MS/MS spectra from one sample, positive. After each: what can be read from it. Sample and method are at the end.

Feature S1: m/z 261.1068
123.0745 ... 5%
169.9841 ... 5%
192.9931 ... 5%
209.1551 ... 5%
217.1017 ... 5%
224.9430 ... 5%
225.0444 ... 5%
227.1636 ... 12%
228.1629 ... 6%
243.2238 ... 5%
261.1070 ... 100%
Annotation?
Tentative composition C13H18NaO4+. Another ion of the same compound would help confirm this. It comes off at 0.0 min.

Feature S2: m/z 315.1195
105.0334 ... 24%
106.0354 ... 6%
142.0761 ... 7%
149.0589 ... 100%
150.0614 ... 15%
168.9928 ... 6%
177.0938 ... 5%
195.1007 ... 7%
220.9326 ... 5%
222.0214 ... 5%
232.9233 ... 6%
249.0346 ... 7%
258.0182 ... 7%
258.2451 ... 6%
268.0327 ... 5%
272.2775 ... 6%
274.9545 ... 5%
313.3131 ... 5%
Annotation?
[M+H]+ of C18H18O5, probably Diethylene glycol dibenzoate, O=C(OCCOCCOC(=O)c1ccccc1)c1ccccc1. This scan alone may not settle the call. It comes off at 0.0 min.
Candidates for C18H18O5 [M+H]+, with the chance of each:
Diethylene glycol dibenzoate, O=C(OCCOCCOC(=O)c1ccccc1)c1ccccc1: 0.76
something else: 0.24
Peaks:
195.1007: C11H15O3+
149.0589: C9H9O2+
105.0334: C7H5O+ benzoyl

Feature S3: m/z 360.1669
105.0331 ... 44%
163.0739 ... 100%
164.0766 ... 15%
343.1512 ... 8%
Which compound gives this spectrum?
Likely formula C16H22O8 ([M+NH4]+, ion C16H26NO8+). This scan alone may not settle the call. It comes off at 0.1 min.
Peaks:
163.0739: C10H11O2+
105.0331: C7H5O+

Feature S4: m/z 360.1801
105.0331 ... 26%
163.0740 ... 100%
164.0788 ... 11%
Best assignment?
Likely Di(propylene glycol) dibenzoate, CC(COCC(C)OC(=O)c1ccccc1)OC(=O)c1ccccc1 or a close isomer (C20H22O5, [M+NH4]+). Likely class: Benzene and substituted derivatives. It comes off at 0.2 min.
Candidates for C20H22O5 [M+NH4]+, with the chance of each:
Di(propylene glycol) dibenzoate, CC(COCC(C)OC(=O)c1ccccc1)OC(=O)c1ccccc1: 0.31
2-(2-benzoyloxypropoxy)propyl benzoate, CC(COC(=O)c1ccccc1)OCC(C)OC(=O)c1ccccc1: 0.14
2-(1-benzoyloxypropan-2-yloxy)propyl benzoate, CC(COC(=O)c1ccccc1)OC(C)COC(=O)c1ccccc1: 0.06
3-(3-benzoyloxypropoxy)propyl benzoate, O=C(OCCCOCCCOC(=O)c1ccccc1)c1ccccc1: 0.04
something else: 0.45
Peaks:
163.0740: C10H11O2+
105.0331: C7H5O+

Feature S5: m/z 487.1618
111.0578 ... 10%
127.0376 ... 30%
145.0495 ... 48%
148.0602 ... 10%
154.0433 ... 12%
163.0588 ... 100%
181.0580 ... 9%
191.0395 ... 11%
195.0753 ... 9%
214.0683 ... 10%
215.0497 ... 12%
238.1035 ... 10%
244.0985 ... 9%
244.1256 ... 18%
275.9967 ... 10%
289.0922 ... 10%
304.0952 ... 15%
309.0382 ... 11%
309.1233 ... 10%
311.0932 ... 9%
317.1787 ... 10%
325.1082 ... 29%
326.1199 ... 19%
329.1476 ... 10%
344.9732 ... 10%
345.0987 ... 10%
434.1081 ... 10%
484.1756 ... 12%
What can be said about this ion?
Tentative composition C18H31O15+. It comes off at 0.3 min.
Candidates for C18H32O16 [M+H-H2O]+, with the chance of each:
Melezitose, OCC1OC(OC2C(O)C(CO)OC2(CO)OC2OC(CO)C(O)C(O)C2O)C(O)C(O)C1O: 0.10
something else: 0.90
Peaks:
345.0987: C11H21O12+
325.1082: C12H21O10+
311.0932: C11H19O10+
289.0922: C12H17O8+
163.0588: C6H11O5+
145.0495: C6H9O4+
127.0376: C6H7O3+

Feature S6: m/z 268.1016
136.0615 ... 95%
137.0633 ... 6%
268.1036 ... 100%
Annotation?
[M+H]+ of C10H13N5O4, probably Adenosine, Nc1ncnc2c1ncn2C1OC(CO)C(O)C1O. It comes off at 0.4 min.
Candidates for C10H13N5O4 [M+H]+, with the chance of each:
Adenosine, Nc1ncnc2c1ncn2C1OC(CO)C(O)C1O: 0.75
something else: 0.25
Peaks:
268.1036: C10H14N5O4+ precursor
136.0615: C5H6N5+ protonated adenine

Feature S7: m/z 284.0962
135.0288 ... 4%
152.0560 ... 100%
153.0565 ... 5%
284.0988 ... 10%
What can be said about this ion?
Tentatively Guanosine, Nc1nc2c(ncn2C2OC(CO)C(O)C2O)c(=O)[nH]1 or a related isomer (C10H13N5O5, [M+H]+). Likely class: Purine nucleosides. It comes off at 0.4 min.
Candidates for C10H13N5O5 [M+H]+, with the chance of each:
Guanosine, Nc1nc2c(ncn2C2OC(CO)C(O)C2O)c(=O)[nH]1: 0.13
Crotonoside, Nc1nc(O)nc2c1ncn2C1OC(CO)C(O)C1O: 0.05
something else: 0.82
Peaks:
284.0988: C10H14N5O5+ precursor
152.0560: C5H6N5O+

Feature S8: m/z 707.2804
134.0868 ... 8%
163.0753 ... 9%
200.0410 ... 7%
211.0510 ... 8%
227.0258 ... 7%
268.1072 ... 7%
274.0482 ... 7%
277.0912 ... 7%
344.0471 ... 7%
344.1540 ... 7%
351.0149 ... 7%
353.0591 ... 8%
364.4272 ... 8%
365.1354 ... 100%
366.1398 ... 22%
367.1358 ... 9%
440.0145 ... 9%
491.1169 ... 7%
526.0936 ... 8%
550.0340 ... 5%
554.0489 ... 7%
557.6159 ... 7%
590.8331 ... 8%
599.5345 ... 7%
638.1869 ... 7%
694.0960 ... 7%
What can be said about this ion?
Tentative composition C40H44NaO10+. Another ion of the same compound would help confirm this. It comes off at 0.4 min.
Peaks:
277.0912: C11H17O8+
163.0753: C10H11O2+

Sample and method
Sample origin: Homo sapiens
MS platform: maXis
Preparation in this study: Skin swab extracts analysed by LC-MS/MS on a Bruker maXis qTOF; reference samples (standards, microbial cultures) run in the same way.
Material: skin swab
Title: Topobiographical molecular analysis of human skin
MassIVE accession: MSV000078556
